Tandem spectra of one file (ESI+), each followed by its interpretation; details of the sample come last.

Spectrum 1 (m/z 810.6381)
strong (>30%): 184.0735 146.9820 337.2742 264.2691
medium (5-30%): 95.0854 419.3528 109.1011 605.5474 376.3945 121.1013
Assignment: Ion formula probably C47H89NO7P+. Observed at 64.1 min.
Annotated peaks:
419.3528 = C27H47O3+
376.3945 = C26H50N+
337.2742 = C21H37O3+
264.2691 = C18H34N+
184.0735 = C5H15NO4P+
121.1013 = C9H13+
109.1011 = C8H13+
95.0854 = C7H11+

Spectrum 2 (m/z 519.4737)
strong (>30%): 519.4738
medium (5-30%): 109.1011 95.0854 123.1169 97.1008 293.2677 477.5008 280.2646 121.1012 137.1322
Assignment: Ion formula probably C32H64NaO3+. Another ion of the same compound would help confirm this. Observed at 63.9 min.
Annotated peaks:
519.4738 = precursor
137.1322 = C10H17+
123.1169 = C9H15+
121.1012 = C9H13+
109.1011 = C8H13+
97.1008 = C7H13+
95.0854 = C7H11+

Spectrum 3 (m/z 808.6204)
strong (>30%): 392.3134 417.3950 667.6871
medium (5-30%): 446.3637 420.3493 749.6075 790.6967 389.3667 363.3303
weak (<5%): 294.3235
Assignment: Ion formula probably C47H87NO7P+. This scan alone may not settle the call. Observed at 62.6 min.

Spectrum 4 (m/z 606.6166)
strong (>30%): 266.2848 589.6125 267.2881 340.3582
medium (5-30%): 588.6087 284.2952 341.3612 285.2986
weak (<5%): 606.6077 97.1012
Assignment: Ion C40H80NO2+, likely [M+H]+ of C40H79NO2; structure open. Observed at 64.2 min.
Structure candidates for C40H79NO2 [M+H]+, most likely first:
N-[(E,2S,3R)-3-hydroxyoctadec-4-en-2-yl]docosanamide, CCCCCCCCCCCCCC=CC(O)C(C)NC(=O)CCCCCCCCCCCCCCCCCCCCC 30%
not listed 70%
Annotated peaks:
588.6087 = C40H78NO+
340.3582 = C22H46NO+
284.2952 = C18H38NO+
266.2848 = C18H36N+

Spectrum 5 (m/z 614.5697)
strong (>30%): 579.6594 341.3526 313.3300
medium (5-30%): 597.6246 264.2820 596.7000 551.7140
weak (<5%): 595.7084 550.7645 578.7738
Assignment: Ion formula probably C37H76NO5+. This scan alone may not settle the call. Some main peaks are unassigned, so the spectrum may be mixed. Observed at 63.4 min.

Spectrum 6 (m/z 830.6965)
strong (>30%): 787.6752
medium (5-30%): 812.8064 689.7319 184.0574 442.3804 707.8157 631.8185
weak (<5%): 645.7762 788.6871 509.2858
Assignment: Ion formula C48H97NO7P+; adduct and structure open. This scan alone may not settle the call. Observed at 62.8 min.

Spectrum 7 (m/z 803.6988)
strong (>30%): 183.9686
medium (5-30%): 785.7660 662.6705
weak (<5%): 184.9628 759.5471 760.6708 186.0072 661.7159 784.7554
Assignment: Ion formula C46H96N2O6P+; adduct and structure open. This scan alone may not settle the call. Observed at 63.6 min.

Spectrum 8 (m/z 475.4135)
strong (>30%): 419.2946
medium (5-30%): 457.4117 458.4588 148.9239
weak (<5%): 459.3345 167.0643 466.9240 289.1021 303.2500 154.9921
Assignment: Ion formula probably C31H55O3+. This scan alone may not settle the call. Some main peaks are unassigned, so the spectrum may be mixed. Observed at 62.4 min.

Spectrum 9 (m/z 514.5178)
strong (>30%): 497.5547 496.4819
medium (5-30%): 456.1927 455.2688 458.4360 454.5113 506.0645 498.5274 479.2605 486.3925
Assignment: Ion formula probably C32H68NO3+. This scan alone may not settle the call. Observed at 64.0 min.

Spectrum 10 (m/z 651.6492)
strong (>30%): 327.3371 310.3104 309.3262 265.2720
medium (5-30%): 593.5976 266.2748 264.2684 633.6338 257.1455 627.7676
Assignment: Reads as inorganic or metal-containing ion. This scan alone may not settle the call. Observed at 62.8 min.

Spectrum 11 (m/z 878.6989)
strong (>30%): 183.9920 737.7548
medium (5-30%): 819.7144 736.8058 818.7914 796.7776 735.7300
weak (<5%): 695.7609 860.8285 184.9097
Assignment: Ion formula probably C52H97NO7P+. Another ion of the same compound would help confirm this. Observed at 64.1 min.

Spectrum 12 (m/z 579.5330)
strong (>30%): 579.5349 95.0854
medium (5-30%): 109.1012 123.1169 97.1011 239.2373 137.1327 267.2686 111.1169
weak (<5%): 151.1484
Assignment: Ion formula probably C37H71O4+. Observed at 63.4 min.
Annotated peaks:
579.5349 = precursor
267.2686 = C18H35O+
239.2373 = C16H31O+
151.1484 = C11H19+
137.1327 = C10H17+
123.1169 = C9H15+
111.1169 = C8H15+
109.1012 = C8H13+
97.1011 = C7H13+
95.0854 = C7H11+

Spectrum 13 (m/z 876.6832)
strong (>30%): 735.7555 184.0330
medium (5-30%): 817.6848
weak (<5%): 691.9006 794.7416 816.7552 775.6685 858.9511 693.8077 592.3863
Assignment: Ion formula probably C52H95NO7P+. This scan alone may not settle the call. Some main peaks are unassigned, so the spectrum may be mixed. Observed at 62.3 min.

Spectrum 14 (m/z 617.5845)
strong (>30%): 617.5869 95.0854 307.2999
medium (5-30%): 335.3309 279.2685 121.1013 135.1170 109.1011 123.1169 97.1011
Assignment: Ion formula probably C41H77O3+. This scan alone may not settle the call. Observed at 63.1 min.
Annotated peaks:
617.5869 = precursor
335.3309 = C23H43O+
307.2999 = C21H39O+
279.2685 = C19H35O+
135.1170 = C10H15+
123.1169 = C9H15+
121.1013 = C9H13+
109.1011 = C8H13+
97.1011 = C7H13+
95.0854 = C7H11+

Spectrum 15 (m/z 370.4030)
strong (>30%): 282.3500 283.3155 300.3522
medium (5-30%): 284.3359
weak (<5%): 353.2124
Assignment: Ion formula C24H52NO+; adduct and structure open. This scan alone may not settle the call. Some main peaks are unassigned, so the spectrum may be mixed. Observed at 64.0 min.

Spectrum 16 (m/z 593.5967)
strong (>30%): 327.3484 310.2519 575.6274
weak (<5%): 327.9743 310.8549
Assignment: Ion formula probably C38H77N2O2+. This scan alone may not settle the call. Observed at 62.7 min.
Structure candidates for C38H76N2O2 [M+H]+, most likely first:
CCCCCCCCCCCCCCCCCC(=O)NCCNC(=O)CCCCCCCCCCCCCCCCC 22%
not listed 78%

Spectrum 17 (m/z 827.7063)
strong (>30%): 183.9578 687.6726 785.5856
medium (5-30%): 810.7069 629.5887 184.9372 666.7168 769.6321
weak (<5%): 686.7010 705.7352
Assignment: Ion formula probably C48H95N2O8+. Another ion of the same compound would help confirm this. Some main peaks are unassigned, so the spectrum may be mixed. Observed at 62.5 min.

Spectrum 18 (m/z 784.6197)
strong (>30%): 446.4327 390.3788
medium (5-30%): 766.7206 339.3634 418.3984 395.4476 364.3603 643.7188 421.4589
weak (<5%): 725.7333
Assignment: Ion formula C45H87NO7P+; adduct and structure open. This scan alone may not settle the call. Observed at 63.1 min.

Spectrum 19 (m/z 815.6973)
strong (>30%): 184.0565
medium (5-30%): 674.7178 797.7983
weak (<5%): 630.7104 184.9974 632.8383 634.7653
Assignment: Ion formula probably C47H96N2O6P+. This scan alone may not settle the call. Some main peaks are unassigned, so the spectrum may be mixed. Observed at 62.9 min.

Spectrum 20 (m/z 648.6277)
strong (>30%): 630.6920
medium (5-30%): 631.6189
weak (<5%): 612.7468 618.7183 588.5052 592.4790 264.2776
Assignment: Ion formula C42H82NO3+; adduct and structure open. This scan alone may not settle the call. Some main peaks are unassigned, so the spectrum may be mixed. Observed at 63.9 min.

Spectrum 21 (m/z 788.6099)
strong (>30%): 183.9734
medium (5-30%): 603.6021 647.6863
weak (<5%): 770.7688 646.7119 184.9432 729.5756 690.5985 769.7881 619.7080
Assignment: Ion formula probably C44H87NO8P+. This scan alone may not settle the call. Some main peaks are unassigned, so the spectrum may be mixed. Observed at 64.2 min.

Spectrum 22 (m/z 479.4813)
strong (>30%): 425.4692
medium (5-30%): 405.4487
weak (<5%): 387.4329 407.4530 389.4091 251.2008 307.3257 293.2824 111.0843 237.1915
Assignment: Ion formula probably C32H63O2+. This scan alone may not settle the call. Observed at 63.9 min.

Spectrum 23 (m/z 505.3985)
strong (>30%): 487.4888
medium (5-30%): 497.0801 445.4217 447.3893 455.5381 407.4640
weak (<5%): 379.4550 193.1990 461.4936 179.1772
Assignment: Ion formula probably C30H53N2O4+. This scan alone may not settle the call. Observed at 63.3 min.

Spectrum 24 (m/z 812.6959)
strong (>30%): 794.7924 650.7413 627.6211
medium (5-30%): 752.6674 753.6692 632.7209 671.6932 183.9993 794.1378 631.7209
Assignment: Ion formula C48H94NO8+; adduct and structure open. This scan alone may not settle the call. Some main peaks are unassigned, so the spectrum may be mixed. Observed at 63.6 min.

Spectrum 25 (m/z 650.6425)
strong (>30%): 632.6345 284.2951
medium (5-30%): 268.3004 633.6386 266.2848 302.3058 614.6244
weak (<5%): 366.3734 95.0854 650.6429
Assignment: A weak lead: Cer 42:1;O2, C42H83NO3, [M+H]+. Observed at 64.4 min.
Annotated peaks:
650.6429 = precursor
632.6345 = C42H82NO2+
614.6244 = C42H80NO+
302.3058 = C18H40NO2+
284.2951 = C18H38NO+
268.3004 = C18H38N+
266.2848 = C18H36N+

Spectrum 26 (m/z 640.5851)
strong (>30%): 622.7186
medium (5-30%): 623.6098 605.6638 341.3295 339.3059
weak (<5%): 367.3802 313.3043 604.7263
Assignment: Ion formula probably C39H78NO5+. Some main peaks are unassigned, so the spectrum may be mixed. Observed at 63.5 min.

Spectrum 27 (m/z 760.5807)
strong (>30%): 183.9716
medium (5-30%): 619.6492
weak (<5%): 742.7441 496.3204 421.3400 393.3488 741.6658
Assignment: Ion formula C42H83NO8P+; adduct and structure open. This scan alone may not settle the call. Some main peaks are unassigned, so the spectrum may be mixed. Observed at 64.4 min.

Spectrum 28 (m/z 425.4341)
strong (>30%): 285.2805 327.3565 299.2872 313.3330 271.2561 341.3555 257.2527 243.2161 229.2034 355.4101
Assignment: Ion formula probably C28H57O2+. Some main peaks are unassigned, so the spectrum may be mixed. Observed at 64.0 min.

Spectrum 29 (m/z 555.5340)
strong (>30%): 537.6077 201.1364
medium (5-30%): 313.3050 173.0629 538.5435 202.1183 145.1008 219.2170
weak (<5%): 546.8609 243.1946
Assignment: Ion formula probably C35H71O4+. This scan alone may not settle the call. Observed at 63.5 min.

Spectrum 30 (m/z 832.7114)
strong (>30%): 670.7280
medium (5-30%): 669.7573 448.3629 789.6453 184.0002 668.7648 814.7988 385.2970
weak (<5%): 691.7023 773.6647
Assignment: Ion formula probably C48H96NO9+. The selected precursor is its M+2 isotope peak. Observed at 63.5 min.

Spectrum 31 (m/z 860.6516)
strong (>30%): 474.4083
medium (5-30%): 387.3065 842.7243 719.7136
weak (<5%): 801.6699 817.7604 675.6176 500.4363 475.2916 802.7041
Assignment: Ion formula probably C51H91NO7P+. Observed at 63.8 min.
Annotated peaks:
387.3065 = C29H39+

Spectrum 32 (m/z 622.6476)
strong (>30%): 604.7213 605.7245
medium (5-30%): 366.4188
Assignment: Ion formula C41H84NO2+; adduct and structure open. This scan alone may not settle the call. Observed at 63.3 min.

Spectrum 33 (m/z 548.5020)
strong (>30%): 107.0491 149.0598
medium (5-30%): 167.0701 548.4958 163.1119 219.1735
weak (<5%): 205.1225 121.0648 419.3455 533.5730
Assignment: [M+NH4]+ of C35H62O3; probably Irganox 1076, CCCCCCCCCCCCCCCCCCOC(=O)CCc1cc(C(C)(C)C)c(O)c(C(C)(C)C)c1 or a near isomer. Class: Fatty Acyls. Observed at 62.3 min.
Structure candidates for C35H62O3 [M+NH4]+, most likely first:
Irganox 1076, CCCCCCCCCCCCCCCCCCOC(=O)CCc1cc(C(C)(C)C)c(O)c(C(C)(C)C)c1 81%
not listed 19%
Annotated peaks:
205.1225 = C13H17O2+
167.0701 = C9H11O3+
163.1119 = C11H15O+
149.0598 = C9H9O2+
121.0648 = C8H9O+
107.0491 = C7H7O+

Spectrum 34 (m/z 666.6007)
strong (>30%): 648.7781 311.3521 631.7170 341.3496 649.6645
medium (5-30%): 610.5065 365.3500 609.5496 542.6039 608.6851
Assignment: Ion formula C41H80NO5+; adduct and structure open. This scan alone may not settle the call. Some main peaks are unassigned, so the spectrum may be mixed. Observed at 64.1 min.

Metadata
Species: Homo sapiens
MS platform: LTQ Orbitrap Velos
Treatment: MERS-CoV delta16 mutant infection
Material: Calu-3 2B4 cells
Method: lipidomics, positive mode
Time: 7 hours
Project: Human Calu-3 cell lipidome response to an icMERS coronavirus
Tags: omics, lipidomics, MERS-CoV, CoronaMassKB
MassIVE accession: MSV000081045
